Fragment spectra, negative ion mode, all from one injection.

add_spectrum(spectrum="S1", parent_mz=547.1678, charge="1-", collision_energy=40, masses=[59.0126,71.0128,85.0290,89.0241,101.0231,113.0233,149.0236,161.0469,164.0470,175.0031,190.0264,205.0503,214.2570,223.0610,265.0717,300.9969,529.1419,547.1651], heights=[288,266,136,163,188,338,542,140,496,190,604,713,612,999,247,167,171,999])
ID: The ion is C23H31O15-. This scan alone may not settle the call. Retention 5.3 min.

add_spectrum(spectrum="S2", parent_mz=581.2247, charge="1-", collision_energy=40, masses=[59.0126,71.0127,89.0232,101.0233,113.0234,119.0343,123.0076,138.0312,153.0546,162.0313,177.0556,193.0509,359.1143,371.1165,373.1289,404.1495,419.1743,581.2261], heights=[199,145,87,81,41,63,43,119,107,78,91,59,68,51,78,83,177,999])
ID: No confident match or formula. Retention 5.3 min.

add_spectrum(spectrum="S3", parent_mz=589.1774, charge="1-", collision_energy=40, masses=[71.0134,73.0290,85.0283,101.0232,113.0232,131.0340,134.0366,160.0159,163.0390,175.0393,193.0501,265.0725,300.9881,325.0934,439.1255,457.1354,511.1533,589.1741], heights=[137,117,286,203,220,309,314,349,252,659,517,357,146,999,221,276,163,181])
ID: C25H33O16-; most likely C25H34O16 as [M-H]-. No structure assigned. Likely class: Cinnamic acids and derivatives. Estimated probability 0.98. Retention 5.3 min.
Annotated peaks: m/z 71.0134 C3H3O2-; m/z 73.0290 C3H5O2-; m/z 85.0283 C4H5O2-; m/z 101.0232 C4H5O3-; m/z 113.0232 C5H5O3-; m/z 131.0340 C5H7O4-; m/z 134.0366 C8H6O2-•; m/z 163.0390 C9H7O3-; m/z 175.0393 C10H7O3-; m/z 193.0501 C10H9O4-; m/z 300.9881 C3H9O16-; m/z 589.1741 C25H33O16- precursor

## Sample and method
Organism or sample type: Triticum aestivum
MS platform: Thermo Q Exactive HF-X Orbitrap
Study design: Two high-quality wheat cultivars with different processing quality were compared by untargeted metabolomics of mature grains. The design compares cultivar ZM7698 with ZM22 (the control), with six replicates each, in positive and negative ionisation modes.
Strain: Zhoumai 22
Extract: 80% methanol
Material: grain
Method: negative polarity, C18
Run details: sample source: wheat grains
Data set: Comparative untargeted metabolomics analysis the wheat grains in cultivars zhengmai 7698 and zhoumai 22
